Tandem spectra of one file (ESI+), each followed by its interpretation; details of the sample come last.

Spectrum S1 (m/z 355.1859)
55.0549:2[C4H7+] 70.0658:8[C4H8N+] 72.0813:3[C4H10N+] 84.0448:2[C4H6NO+] 84.0813:17[C5H10N+] 86.0968:2[C5H12N+] 88.1126:4[C5H14N+] 101.0601:2[C5H9O2+] 110.0716:3 112.0764:2[C6H10NO+] 116.0709:5[C5H10NO2+] 129.1022:2[C6H13N2O+] 130.0864:8[C6H12NO2+] 136.0756:2[C8H10NO+] 164.1059:1 225.1236:3[C11H17N2O3+] 234.1131:2[C13H16NO3+] 237.1237:2[C12H17N2O3+] 310.1402:2 311.1956:2 337.1743:11 355.1867:100[C17H27N2O6+ (precursor)]
Ion C17H27N2O6+, likely [M+H]+ of C17H26N2O6; structure open. Likely class: Carboxylic acids and derivatives. (p = 0.75). Observed at 0.4 min.

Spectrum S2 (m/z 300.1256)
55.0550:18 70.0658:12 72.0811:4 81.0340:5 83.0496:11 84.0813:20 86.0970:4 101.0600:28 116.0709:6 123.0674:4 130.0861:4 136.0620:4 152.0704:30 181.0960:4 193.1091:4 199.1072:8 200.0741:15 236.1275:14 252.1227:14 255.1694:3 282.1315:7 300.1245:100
Losses from the precursor: CH4S to 252.1227. Low-mass fragments fit 136.0620 C5H6N5+, 130.0861 C6H12NO2+, 116.0709 C5H10NO2+, 101.0600 C5H9O2+, 86.0970 C5H12N+, 84.0813 C5H10N+, 83.0496 C5H7O+, 81.0340 C5H5O+, 72.0811 C4H10N+, 70.0658 C4H8N+. Formula candidates: C14H22NO4S+ (score 0.39, explains 75%). Observed at 0.4 min.

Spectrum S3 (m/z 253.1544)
55.0550:16[C4H7+] 70.0656:11[C4H8N+] 72.0813:16[C4H10N+] 83.0498:6[C5H7O+] 84.0813:34[C5H10N+] 86.0971:6[C5H12N+] 101.0601:26[C5H9O2+] 110.0717:10 120.0810:8[C8H10N+] 122.0711:5 135.0918:4[C8H11N2+] 136.0758:12[C8H10NO+] 137.0458:35 152.0703:19[C8H10NO2+] 153.0656:8[C7H9N2O2+] 153.1020:12[C8H13N2O+] 154.0858:6[C8H12NO2+] 156.0763:5 165.0546:12[C9H9O3+] 182.0809:8[C9H12NO3+] 236.1270:20 253.1545:100[C13H21N2O3+ (precursor)]
Ion formula probably C13H21N2O3+. (p = 0.50). Observed at 0.5 min.
Possible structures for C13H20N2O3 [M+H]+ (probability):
  NCCCCNC(Cc1ccc(O)cc1)C(=O)O, p=0.19
  other, p=0.81

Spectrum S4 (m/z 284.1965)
70.0658:17[C4H8N+] 72.0814:7[C4H10N+] 84.0813:45[C5H10N+] 86.0967:11[C5H12N+] 98.0605:14[C5H8NO+] 101.0600:6[C5H9O2+] 110.0714:5[C5H8N3+] 116.0707:6[C5H10NO2+] 130.0860:9[C6H12NO2+] 134.0964:6[C9H12N+] 166.0852:5 177.1389:19[C11H17N2+] 189.1383:10[C12H17N2+] 194.1650:9[C11H20N3+] 221.1293:16[C12H17N2O2+] 230.1650:12[C14H20N3+] 231.1487:12[C14H19N2O+] 238.1188:5 249.1587:10 266.1382:20 267.1704:20[C14H23N2O3+] 284.1959:100[C14H26N3O3+ (precursor)]
Ion formula probably C14H26N3O3+. A better scan would help confirm this. (p = 0.75). Observed at 0.5 min.

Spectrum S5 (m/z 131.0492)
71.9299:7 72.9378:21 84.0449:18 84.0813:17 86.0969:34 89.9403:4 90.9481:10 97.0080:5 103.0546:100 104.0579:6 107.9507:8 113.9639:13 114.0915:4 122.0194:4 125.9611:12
Losses from the precursor: CO to 103.0546. Low-mass fragments fit 103.0546 C8H7+, 84.0813 C5H10N+. Observed at 0.5 min.

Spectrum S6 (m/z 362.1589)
55.0549:4[C4H7+] 70.0658:7[C4H8N+] 72.0814:4[C4H10N+] 84.0449:3[C4H6NO+] 84.0813:16[C5H10N+] 86.0970:9[C5H12N+] 101.0601:6[C5H9O2+] 110.0716:2 116.0709:3[C5H10NO2+] 120.0657:2[C4H10NO3+] 129.1021:3 130.0863:5[C6H12NO2+] 184.0752:2[C12H10NO+] 187.1440:3 201.0786:6[C12H11NO2+•] 202.0854:5 215.1391:2 262.1075:11[C14H16NO4+] 300.1230:6[C17H18NO4+] 301.1302:30[C17H19NO4+•] 302.1366:4 362.1596:100[C19H24NO6+ (precursor)]
Ion formula probably C19H24NO6+. A better scan would help confirm this. (p = 0.75). Observed at 0.5 min.

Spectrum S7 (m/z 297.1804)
55.0550:3[C4H7+] 70.0658:6[C4H8N+] 84.0812:19[C5H10N+] 86.0968:3[C5H12N+] 101.0597:5[C5H9O2+] 120.0809:16[C8H10N+] 130.0863:5[C6H12NO2+] 132.0807:8[C9H10N+] 136.0757:5[C8H10NO+] 144.0808:3[C10H10N+] 166.0863:3[C9H12NO2+] 178.0863:3[C10H12NO2+] 179.0815:4[C9H11N2O2+] 179.1177:4[C10H15N2O+] 197.1283:6[C10H17N2O2+] 198.0913:3[C13H12NO+] 216.1017:4[C13H14NO2+] 234.1123:17[C13H16NO3+] 252.1218:3 262.1070:15 280.1178:22 297.1807:100[C15H25N2O4+ (precursor)]
Ion formula probably C15H25N2O4+. This spectrum alone may not be enough to confirm it. (p = 0.75). Observed at 0.5 min.

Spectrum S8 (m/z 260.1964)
70.0656:20[C4H8N+] 72.0813:12[C4H10N+] 83.0608:9[C4H7N2+] 84.0449:22[C4H6NO+] 84.0813:98[C5H10N+] 86.0969:100[C5H12N+] 96.0447:22[C5H6NO+] 116.0708:14[C5H10NO2+] 123.0440:9[C7H7O2+] 129.1024:36[C6H13N2O+] 130.0864:37[C6H12NO2+] 144.1019:16[C7H14NO2+] 146.0925:16[C5H12N3O2+] 147.1127:36[C6H15N2O2+] 148.0602:10 165.0546:10 178.1227:11[C11H16NO+] 197.1288:16[C10H17N2O2+] 214.1439:27[C11H20NO3+] 242.1132:9 242.1394:13 260.1963:16[C12H26N3O3+ (precursor)]
Tentatively H-Lys-Leu-OH, CC(C)CC(NC(=O)C(N)CCCCN)C(=O)O or a related isomer (C12H25N3O3, [M+H]+). Likely class: Carboxylic acids and derivatives. A better scan would help confirm this. (p = 0.61). Observed at 0.5 min.

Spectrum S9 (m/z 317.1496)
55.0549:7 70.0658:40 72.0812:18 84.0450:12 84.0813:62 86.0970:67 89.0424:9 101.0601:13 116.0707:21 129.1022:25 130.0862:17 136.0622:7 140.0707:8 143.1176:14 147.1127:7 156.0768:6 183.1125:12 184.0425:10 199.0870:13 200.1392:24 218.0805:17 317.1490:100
Low-mass fragments fit 156.0768 C6H10N3O2+, 147.1127 C6H15N2O2+, 140.0707 C7H10NO2+, 136.0622 C5H6N5+, 130.0862 C6H12NO2+, 129.1022 C6H13N2O+, 116.0707 C5H10NO2+, 101.0601 C5H9O2+, 86.0970 C5H12N+, 84.0813 C5H10N+, 84.0450 C4H6NO+, 72.0812 C4H10N+, 70.0658 C4H8N+, 55.0549 C4H7+. Formula candidates: C17H21N2O4+ (score 0.26, explains 79%). Observed at 0.5 min.

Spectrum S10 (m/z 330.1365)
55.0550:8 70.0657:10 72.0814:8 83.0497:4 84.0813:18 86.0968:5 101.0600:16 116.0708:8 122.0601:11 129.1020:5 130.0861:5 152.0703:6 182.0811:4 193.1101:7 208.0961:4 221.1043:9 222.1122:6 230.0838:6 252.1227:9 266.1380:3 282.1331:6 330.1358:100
Losses from the precursor: CH4S to 282.1331. Low-mass fragments fit 130.0861 C6H12NO2+, 122.0601 C7H8NO+, 116.0708 C5H10NO2+, 101.0600 C5H9O2+, 86.0968 C5H12N+, 84.0813 C5H10N+, 83.0497 C5H7O+, 72.0814 C4H10N+, 70.0657 C4H8N+. Formula candidates: C15H24NO5S+ (score 0.39, explains 83%). Observed at 0.4 min.

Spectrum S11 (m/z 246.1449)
69.0705:8[C5H9+] 70.0658:18[C4H8N+] 72.0814:22[C4H10N+] 84.0813:38[C5H10N+] 86.0604:11[C4H8NO+] 86.0970:26[C5H12N+] 87.0446:11[C4H7O2+] 100.0761:33[C5H10NO+] 101.0600:30[C5H9O2+] 104.0708:13[C4H10NO2+] 116.0709:18[C5H10NO2+] 118.0864:22[C5H12NO2+] 129.1023:8[C6H13N2O+] 131.0574:15 141.1021:11[C7H13N2O+] 166.0866:12[C9H12NO2+] 182.1173:27 187.1077:9[C8H15N2O3+] 200.1277:72 212.0915:14 228.1227:29 246.1463:100[C10H20N3O4+ (precursor)]
Ion C10H20N3O4+, likely [M+H]+ of C10H19N3O4; structure open. (p = 0.93). Observed at 0.5 min.

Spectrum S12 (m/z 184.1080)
70.0657:5[C4H8N+] 83.0608:4[C4H7N2+] 84.0813:10[C5H10N+] 86.0969:8[C5H12N+] 89.0424:3 98.0716:10[C4H8N3+] 138.0550:8[C7H8NO2+] 148.0391:12 148.0862:4[C8H10N3+] 166.0497:39 166.0974:100[C8H12N3O+] 167.1015:4 184.1083:89[C8H14N3O2+ (precursor)]
Ion C8H14N3O2+, likely [M+H]+ of C8H13N3O2; structure open. (p = 0.76). Observed at 0.5 min.

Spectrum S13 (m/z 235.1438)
55.0550:18[C4H7+] 70.0659:23[C4H8N+] 72.0814:8[C4H10N+] 74.0605:15[C3H8NO+] 83.0497:9[C5H7O+] 84.0813:39[C5H10N+] 86.0969:13[C5H12N+] 98.0605:37[C5H8NO+] 101.0602:37[C5H9O2+] 102.0553:6[C4H8NO2+] 120.0809:7[C8H10N+] 130.0860:7[C6H12NO2+] 132.0116:7 135.0917:42[C8H11N2+] 136.0756:16[C8H10NO+] 142.0865:8[C7H12NO2+] 176.0713:22[C10H10NO2+] 190.0866:35[C11H12NO2+] 200.0708:6 206.1180:8[C12H16NO2+] 218.0814:13 235.1438:100[C13H19N2O2+ (precursor)]
Ion formula probably C13H19N2O2+. This ion alone may not settle the call. (p = 0.89). Observed at 0.5 min.

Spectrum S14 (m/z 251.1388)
55.0550:2[C4H7+] 70.0657:2[C4H8N+] 72.0814:3[C4H10N+] 83.0498:1[C5H7O+] 84.0814:7[C5H10N+] 86.0968:2[C5H12N+] 101.0598:2[C5H9O2+] 110.0716:2 116.0704:1[C5H10NO2+] 130.0864:1[C6H12NO2+] 133.0759:5[C8H9N2+] 151.0864:3[C8H11N2O+] 152.0702:3[C8H10NO2+] 166.1224:1[C10H16NO+] 176.0918:6 189.1027:2[C11H13N2O+] 214.1430:2 232.1543:23 233.1280:11[C13H17N2O2+] 233.1571:6 234.1118:2[C13H16NO3+] 251.1386:100[C13H19N2O3+ (precursor)]
Ion formula C13H19N2O3+; adduct and structure open. A better scan would help confirm this. (p = 0.93). Observed at 0.5 min.

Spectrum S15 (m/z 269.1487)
55.0550:12[C4H7+] 56.0501:10[C3H6N+] 69.0453:11[C3H5N2+] 70.0657:23[C4H8N+] 84.0813:49[C5H10N+] 101.0600:17[C5H9O2+] 110.0715:41 121.0649:9[C8H9O+] 122.0712:10 130.0862:10[C6H12NO2+] 136.0618:9 136.0753:10[C8H10NO+] 151.0866:10[C8H11N2O+] 152.0703:13[C8H10NO2+] 153.0403:10 156.0767:17 169.0971:20[C8H13N2O2+] 182.0810:10[C9H12NO3+] 211.1075:38[C10H15N2O3+] 251.1400:10[C13H19N2O3+] 252.1224:15[C13H18NO4+] 269.1495:100[C13H21N2O4+ (precursor)]
Ion formula probably C13H21N2O4+. (p = 0.78). Observed at 0.4 min.

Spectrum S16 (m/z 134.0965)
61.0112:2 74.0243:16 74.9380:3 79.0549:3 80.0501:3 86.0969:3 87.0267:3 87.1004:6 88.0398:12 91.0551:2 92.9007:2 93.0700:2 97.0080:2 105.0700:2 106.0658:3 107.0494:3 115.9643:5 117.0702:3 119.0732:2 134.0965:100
Ion formula probably C9H12N+. This spectrum alone may not be enough to confirm it. Observed at 0.5 min.

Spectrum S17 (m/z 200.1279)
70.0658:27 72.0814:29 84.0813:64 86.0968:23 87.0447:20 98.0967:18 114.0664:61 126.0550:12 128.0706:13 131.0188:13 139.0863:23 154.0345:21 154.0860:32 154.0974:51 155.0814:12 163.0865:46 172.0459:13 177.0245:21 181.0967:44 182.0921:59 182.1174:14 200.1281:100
Ion formula C10H18NO3+; adduct and structure open. A better scan would help confirm this. Observed at 0.4 min.

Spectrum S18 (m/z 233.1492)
56.0503:9[C3H6N+] 58.0659:3 70.0657:3 74.0607:100[C3H8NO+] 84.0450:3 84.0813:5[C5H10N+] 86.0970:26[C5H12N+] 101.0712:6[C4H9N2O+] 132.1019:31[C6H14NO2+] 187.1441:22[C9H19N2O2+] 215.1376:5 233.1505:12[C10H21N2O4+ (precursor)]
Ion C10H21N2O4+, likely [M+H]+ of C10H20N2O4; structure open. Likely class: Carboxylic acids and derivatives. (p = 0.98). Observed at 0.5 min.
Possible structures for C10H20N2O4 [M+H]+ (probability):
  Threonylleucine, CC(C)CC(NC(=O)C(N)C(C)O)C(=O)O, p=0.30
  Thr-Ile, CCC(C)C(NC(=O)C(N)C(C)O)C(=O)O, p=0.10
  other, p=0.60

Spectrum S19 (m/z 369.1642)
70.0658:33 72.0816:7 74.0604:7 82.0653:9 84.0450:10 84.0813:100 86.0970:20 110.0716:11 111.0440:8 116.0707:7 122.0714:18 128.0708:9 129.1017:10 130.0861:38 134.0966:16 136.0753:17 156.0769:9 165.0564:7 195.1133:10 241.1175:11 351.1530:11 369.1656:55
Low-mass fragments fit 156.0769 C6H10N3O2+, 134.0966 C9H12N+, 130.0861 C6H12NO2+, 128.0708 C6H10NO2+, 122.0714 C6H8N3+, 116.0707 C5H10NO2+, 111.0440 C6H7O2+, 110.0716 C5H8N3+, 86.0970 C5H12N+, 84.0813 C5H10N+, 84.0450 C4H6NO+, 82.0653 C5H8N+, 74.0604 C3H8NO+, 70.0658 C4H8N+. Formula candidates: C11H26N6O6P+ (score 0.22, explains 93%). Observed at 0.5 min.

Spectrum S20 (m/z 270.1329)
55.0550:25[C4H7+] 69.0454:24 70.0658:48[C4H8N+] 84.0813:100[C5H10N+] 86.0972:13[C5H12N+] 89.0424:15 96.0813:15[C6H10N+] 101.0600:31[C5H9O2+] 110.0715:63 116.0708:13[C5H10NO2+] 121.0650:24[C8H9O+] 122.0713:44 130.0863:18[C6H12NO2+] 152.0705:40[C8H10NO2+] 156.0768:30 169.0971:35 170.0809:18[C8H12NO3+] 211.1074:39 242.1017:13[C11H16NO5+] 252.1217:35 253.1534:22 270.1342:80[C13H20NO5+ (precursor)]
Ion formula probably C13H20NO5+. This ion alone may not settle the call. (p = 0.85). Observed at 0.5 min.

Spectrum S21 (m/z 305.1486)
55.0551:18[C4H7+] 70.0658:24[C4H8N+] 72.0815:14[C4H10N+] 83.0494:7[C5H7O+] 84.0448:9[C4H6NO+] 84.0812:81[C5H10N+] 86.0969:39[C5H12N+] 101.0599:33[C5H9O2+] 110.0717:9 130.0865:20[C6H12NO2+] 147.1128:11[C6H15N2O2+] 149.9148:7 187.0862:29[C11H11N2O+] 187.1440:12 195.9709:7 201.1246:7 205.0971:15[C11H13N2O2+] 209.1281:12[C11H17N2O2+] 215.1391:7 248.9903:7 288.1000:7 305.1482:100[C16H21N2O4+ (precursor)]
Ion formula probably C16H21N2O4+. This ion alone may not settle the call. (p = 0.67). Observed at 0.6 min.

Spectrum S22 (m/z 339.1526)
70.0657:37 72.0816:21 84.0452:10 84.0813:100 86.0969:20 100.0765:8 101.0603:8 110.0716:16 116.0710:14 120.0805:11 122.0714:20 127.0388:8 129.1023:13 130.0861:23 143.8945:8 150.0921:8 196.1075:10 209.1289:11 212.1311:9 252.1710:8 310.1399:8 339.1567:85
Low-mass fragments fit 150.0921 C9H12NO+, 130.0861 C6H12NO2+, 129.1023 C6H13N2O+, 127.0388 C6H7O3+, 122.0714 C6H8N3+, 120.0805 C8H10N+, 116.0710 C5H10NO2+, 110.0716 C5H8N3+, 101.0603 C5H9O2+, 86.0969 C5H12N+, 84.0813 C5H10N+, 70.0657 C4H8N+. Observed at 0.5 min.

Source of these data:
Species: Rattus norvegicus
Acquired on: Q Exactive
Preparation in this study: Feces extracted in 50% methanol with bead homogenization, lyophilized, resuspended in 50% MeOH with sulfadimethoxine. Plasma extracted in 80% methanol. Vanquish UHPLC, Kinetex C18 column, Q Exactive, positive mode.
Treatment: prebiotic diet (GOS and polydextrose)
Strain: Sprague Dawley
Material: feces
Extract: methanol-water methanol-water (1:1)
Latitude and longitude as deposited: 42.06 N, 87.67 W
Method: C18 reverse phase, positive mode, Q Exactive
Time: time point 1
Project: ONR Primary - Stool and Plasma
